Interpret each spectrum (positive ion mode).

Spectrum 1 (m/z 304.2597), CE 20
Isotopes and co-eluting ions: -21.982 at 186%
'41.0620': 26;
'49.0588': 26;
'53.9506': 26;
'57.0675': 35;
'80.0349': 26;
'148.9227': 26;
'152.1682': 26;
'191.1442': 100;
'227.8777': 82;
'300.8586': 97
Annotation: Best ion formula, uncertain: C18H35NNaO+. This ion alone may not settle the call. Much of the strong signal is not assigned to this ion. tR 1658 s.

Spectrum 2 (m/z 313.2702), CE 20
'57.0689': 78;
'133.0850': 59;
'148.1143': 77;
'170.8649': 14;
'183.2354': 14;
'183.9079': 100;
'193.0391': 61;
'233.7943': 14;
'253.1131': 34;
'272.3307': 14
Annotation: The ion is C19H37O3+. This scan alone may not settle the call. Much of the strong signal is not assigned to this ion. tR 1658 s.

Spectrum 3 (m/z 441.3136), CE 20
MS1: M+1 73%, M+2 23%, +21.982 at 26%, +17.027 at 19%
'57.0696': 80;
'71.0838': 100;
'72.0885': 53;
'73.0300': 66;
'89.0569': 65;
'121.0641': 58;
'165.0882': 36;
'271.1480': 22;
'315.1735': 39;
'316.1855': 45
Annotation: Fragments with one fitting formula: 71.0838 C5H11+, 57.0696 C4H9+. tR 1658 s.

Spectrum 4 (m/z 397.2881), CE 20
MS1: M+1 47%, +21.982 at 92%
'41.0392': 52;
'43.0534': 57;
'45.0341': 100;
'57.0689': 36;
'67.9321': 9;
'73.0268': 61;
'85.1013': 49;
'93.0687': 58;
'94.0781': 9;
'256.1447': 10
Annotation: Fragments with one fitting formula: 85.1013 C6H13+, 73.0268 C3H5O2+, 57.0689 C4H9+, 45.0341 C2H5O+, 43.0534 C3H7+, 41.0392 C3H5+. Ranked ion formulas (unconfirmed): C23H41O5+, score 0.13. tR 1659 s.

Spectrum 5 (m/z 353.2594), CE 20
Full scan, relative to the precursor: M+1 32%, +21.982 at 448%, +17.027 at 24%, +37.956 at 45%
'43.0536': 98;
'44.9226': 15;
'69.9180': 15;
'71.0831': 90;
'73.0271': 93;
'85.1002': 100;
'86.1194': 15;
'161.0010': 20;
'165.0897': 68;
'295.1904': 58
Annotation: Fragments with one fitting formula: 85.1002 C6H13+, 73.0271 C3H5O2+, 43.0536 C3H7+. tR 1659 s.

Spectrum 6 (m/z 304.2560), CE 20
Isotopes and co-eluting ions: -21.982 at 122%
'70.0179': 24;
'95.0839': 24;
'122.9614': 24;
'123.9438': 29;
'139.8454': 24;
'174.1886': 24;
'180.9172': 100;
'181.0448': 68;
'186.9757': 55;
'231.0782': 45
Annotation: Best ion formula, uncertain: C18H35NNaO+. This ion alone may not settle the call. Much of the strong signal is not assigned to this ion. tR 1659 s.

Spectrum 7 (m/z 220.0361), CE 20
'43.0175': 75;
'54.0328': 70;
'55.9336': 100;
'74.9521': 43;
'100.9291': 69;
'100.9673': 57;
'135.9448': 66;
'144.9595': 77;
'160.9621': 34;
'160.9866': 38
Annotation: Likely inorganic or metal-containing ion. (p = 0.65). tR 1659 s.

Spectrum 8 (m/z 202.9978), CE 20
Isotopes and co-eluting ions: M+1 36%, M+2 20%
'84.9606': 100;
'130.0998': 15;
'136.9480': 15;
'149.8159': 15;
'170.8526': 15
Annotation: Likely inorganic or metal-containing ion. (p = 0.65). tR 1659 s.

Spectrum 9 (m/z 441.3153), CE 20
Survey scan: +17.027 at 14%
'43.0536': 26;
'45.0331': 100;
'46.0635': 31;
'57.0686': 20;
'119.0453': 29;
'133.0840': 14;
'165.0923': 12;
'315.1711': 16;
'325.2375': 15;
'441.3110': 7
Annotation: Fragments with one fitting formula: 57.0686 C4H9+, 46.0635 C2H8N+, 45.0331 C2H5O+, 43.0536 C3H7+. tR 1660 s.

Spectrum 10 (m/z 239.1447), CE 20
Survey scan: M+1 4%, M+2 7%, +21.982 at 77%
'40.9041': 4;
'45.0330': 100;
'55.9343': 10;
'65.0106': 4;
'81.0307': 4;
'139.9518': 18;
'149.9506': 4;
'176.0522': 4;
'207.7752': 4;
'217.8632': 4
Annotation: [M+H]+ of C10H22O6; best candidate, uncertain: pentaethylene glycol, OCCOCCOCCOCCOCCO. This scan alone may not settle the call. (p = 0.59). tR 1660 s.
Possible structures for C10H22O6 [M+H]+ (probability): pentaethylene glycol, OCCOCCOCCOCCOCCO, p=0.59; not listed, p=0.41
Peak formulas, by exact mass: 45.0330 C2H5O+

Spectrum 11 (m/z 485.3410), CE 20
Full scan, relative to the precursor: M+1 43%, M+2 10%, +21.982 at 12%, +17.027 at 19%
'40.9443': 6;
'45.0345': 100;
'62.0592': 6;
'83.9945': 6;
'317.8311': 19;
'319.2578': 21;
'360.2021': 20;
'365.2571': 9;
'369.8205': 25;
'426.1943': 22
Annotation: Fragments with one fitting formula: 62.0592 C2H8NO+, 45.0345 C2H5O+. tR 1660 s.

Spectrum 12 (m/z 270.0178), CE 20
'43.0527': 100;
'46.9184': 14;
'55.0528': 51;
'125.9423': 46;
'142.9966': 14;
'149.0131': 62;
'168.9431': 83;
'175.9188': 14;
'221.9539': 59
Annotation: Fragments with one fitting formula: 142.9966 C5H3O5+, 55.0528 C4H7+, 43.0527 C3H7+. The spectrum may be mixed. tR 1660 s.

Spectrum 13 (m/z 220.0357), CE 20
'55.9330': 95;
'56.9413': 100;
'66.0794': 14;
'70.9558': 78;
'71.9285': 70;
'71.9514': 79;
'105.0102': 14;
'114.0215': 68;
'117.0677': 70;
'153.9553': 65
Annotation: Likely inorganic or metal-containing ion. (p = 0.65). tR 1661 s.

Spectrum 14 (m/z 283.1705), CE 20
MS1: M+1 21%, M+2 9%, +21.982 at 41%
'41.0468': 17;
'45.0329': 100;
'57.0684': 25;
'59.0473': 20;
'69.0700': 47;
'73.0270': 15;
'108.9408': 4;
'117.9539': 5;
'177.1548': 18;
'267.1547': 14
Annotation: Best ion formula, uncertain: C12H27O7+. This scan alone may not settle the call. (p = 0.80). tR 1661 s.
Possible structures for C12H26O7 [M+H]+ (probability): Hexaethylene glycol, OCCOCCOCCOCCOCCOCCO, p=0.21; not listed, p=0.79
Peak formulas, by exact mass: 73.0270 C3H5O2+; 69.0700 C5H9+; 59.0473 C3H7O+; 57.0684 C4H9+; 45.0329 C2H5O+

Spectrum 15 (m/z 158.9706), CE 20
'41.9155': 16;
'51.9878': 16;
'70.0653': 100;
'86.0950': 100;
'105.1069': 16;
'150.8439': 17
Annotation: Likely inorganic or metal-containing ion. This scan alone may not settle the call. (p = 0.63). tR 1661 s.

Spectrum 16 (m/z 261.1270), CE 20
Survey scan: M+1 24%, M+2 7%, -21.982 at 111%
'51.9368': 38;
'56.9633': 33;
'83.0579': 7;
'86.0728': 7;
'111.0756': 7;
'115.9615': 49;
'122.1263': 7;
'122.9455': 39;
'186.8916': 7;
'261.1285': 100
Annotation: Best ion formula, uncertain: C10H22NaO6+. This ion alone may not settle the call. Much of the strong signal is not assigned to this ion. tR 1661 s.

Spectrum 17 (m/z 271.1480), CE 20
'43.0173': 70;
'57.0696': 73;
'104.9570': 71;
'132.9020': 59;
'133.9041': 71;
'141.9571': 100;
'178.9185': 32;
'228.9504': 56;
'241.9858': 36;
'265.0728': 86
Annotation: Fragments with one fitting formula: 57.0696 C4H9+, 43.0173 C2H3O+. tR 1661 s.

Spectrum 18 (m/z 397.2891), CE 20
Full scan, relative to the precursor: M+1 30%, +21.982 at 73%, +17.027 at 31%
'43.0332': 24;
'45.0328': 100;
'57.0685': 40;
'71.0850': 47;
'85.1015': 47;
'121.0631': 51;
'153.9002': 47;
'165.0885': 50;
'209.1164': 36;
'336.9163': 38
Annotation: Fragments with one fitting formula: 85.1015 C6H13+, 71.0850 C5H11+, 57.0685 C4H9+, 45.0328 C2H5O+. Ranked ion formulas (unconfirmed): C23H41O5+, score 0.17. tR 1662 s.

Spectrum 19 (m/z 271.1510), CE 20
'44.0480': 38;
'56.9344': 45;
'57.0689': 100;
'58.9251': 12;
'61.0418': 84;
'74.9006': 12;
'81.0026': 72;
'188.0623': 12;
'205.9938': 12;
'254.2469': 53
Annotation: Fragments with one fitting formula: 57.0689 C4H9+, 44.0480 C2H6N+. The spectrum may be mixed. tR 1662 s.

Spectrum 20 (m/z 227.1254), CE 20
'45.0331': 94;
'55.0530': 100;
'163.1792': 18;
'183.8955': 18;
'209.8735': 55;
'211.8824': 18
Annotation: Fragments with one fitting formula: 55.0530 C4H7+, 45.0331 C2H5O+. tR 1662 s.

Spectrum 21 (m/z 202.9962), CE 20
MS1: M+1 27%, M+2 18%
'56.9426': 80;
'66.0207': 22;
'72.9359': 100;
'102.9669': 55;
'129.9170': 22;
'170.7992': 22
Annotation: Likely inorganic or metal-containing ion. (p = 0.65). tR 1663 s.

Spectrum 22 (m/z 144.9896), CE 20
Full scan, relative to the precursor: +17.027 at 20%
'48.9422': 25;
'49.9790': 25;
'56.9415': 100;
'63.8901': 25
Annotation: Likely inorganic or metal-containing ion. (p = 0.65). tR 1663 s.

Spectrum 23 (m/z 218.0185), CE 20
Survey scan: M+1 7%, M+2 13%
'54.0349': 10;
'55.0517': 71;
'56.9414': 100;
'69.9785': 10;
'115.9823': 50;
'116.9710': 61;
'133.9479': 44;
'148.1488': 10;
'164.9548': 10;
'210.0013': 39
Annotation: Likely inorganic or metal-containing ion. (p = 0.65). tR 1664 s.

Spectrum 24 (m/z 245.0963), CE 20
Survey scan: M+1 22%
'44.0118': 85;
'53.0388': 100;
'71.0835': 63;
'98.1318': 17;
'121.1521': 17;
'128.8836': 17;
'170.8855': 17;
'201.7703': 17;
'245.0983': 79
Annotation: Fragments with one fitting formula: 71.0835 C5H11+, 53.0388 C4H5+. tR 1664 s.

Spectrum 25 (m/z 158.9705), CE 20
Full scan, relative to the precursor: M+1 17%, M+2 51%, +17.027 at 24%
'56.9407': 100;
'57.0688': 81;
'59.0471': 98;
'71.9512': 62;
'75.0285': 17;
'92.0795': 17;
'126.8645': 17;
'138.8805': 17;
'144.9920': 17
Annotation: Likely inorganic or metal-containing ion. This scan alone may not settle the call. (p = 0.78). tR 1664 s.

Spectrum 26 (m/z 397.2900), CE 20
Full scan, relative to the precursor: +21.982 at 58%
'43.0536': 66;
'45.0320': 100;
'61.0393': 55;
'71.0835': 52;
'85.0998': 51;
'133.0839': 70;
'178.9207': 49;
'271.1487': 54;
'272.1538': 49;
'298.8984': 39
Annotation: Fragments with one fitting formula: 85.0998 C6H13+, 71.0835 C5H11+, 45.0320 C2H5O+, 43.0536 C3H7+. tR 1665 s.

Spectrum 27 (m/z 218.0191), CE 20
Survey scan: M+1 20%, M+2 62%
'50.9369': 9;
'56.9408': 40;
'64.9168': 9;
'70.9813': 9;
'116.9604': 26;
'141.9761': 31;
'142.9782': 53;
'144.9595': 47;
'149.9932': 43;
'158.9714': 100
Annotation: Likely inorganic or metal-containing ion. (p = 0.65). tR 1665 s.

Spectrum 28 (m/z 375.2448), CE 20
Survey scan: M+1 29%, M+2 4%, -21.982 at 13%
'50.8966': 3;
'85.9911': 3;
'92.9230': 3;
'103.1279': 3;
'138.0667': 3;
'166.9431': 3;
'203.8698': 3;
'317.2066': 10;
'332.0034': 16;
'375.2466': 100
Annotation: Best ion formula, uncertain: C21H36NaO4+. This ion alone may not settle the call. tR 1665 s.

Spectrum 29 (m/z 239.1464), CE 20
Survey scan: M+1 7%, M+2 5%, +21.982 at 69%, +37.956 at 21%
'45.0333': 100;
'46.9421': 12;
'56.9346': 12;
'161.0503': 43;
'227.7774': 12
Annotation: [M+H]+ of C10H22O6; best candidate, uncertain: pentaethylene glycol, OCCOCCOCCOCCOCCO. Likely class: Organooxygen compounds. This scan alone may not settle the call. (p = 0.59). tR 1665 s.
Possible structures for C10H22O6 [M+H]+ (probability): pentaethylene glycol, OCCOCCOCCOCCOCCO, p=0.59; not listed, p=0.41
Peak formulas, by exact mass: 45.0333 C2H5O+

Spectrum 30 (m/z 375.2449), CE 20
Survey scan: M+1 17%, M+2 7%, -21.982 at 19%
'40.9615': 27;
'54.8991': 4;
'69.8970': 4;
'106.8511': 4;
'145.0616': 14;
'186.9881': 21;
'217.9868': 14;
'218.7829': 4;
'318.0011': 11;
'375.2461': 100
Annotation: Best ion formula, uncertain: C21H36NaO4+. This ion alone may not settle the call. tR 1666 s.

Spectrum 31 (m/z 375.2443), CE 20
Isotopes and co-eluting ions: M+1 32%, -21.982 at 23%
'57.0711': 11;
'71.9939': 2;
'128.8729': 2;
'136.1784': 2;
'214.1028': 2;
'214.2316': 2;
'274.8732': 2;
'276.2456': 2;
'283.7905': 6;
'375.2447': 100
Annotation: Best ion formula, uncertain: C21H36NaO4+. This ion alone may not settle the call. tR 1666 s.

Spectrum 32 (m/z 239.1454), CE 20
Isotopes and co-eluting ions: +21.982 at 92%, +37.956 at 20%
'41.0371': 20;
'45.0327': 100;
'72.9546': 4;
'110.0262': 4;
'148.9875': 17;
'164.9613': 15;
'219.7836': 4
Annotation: [M+H]+ of C10H22O6; best candidate, uncertain: pentaethylene glycol, OCCOCCOCCOCCOCCO. This scan alone may not settle the call. (p = 0.59). tR 1666 s.
Possible structures for C10H22O6 [M+H]+ (probability): pentaethylene glycol, OCCOCCOCCOCCOCCO, p=0.59; not listed, p=0.41
Peak formulas, by exact mass: 45.0327 C2H5O+; 41.0371 C3H5+

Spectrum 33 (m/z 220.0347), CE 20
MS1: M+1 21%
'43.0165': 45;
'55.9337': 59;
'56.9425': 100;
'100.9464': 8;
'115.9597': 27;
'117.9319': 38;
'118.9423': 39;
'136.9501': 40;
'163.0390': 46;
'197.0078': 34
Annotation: Likely inorganic or metal-containing ion. (p = 0.65). tR 1666 s.

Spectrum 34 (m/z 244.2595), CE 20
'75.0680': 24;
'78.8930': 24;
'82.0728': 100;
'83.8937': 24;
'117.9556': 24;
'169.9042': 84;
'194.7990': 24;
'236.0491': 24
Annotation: Best ion formula, uncertain: C15H34NO+. This scan alone may not settle the call. Much of the strong signal is not assigned to this ion. tR 1667 s.

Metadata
Source: Homo sapiens
MS platform: Bruker TIMS tof MS
Study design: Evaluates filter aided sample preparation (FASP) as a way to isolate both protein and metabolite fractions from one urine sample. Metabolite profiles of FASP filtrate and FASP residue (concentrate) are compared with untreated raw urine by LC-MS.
Sample: extract: untreated raw urine; material: urine; factor: Metabolite peak Area; sample source: Urine; chromatography: Reversed phase; Bruker Intensity Solo 1.8 C18-2 (2.1 × 100 mm 1.8 μm 90 Å)
Study: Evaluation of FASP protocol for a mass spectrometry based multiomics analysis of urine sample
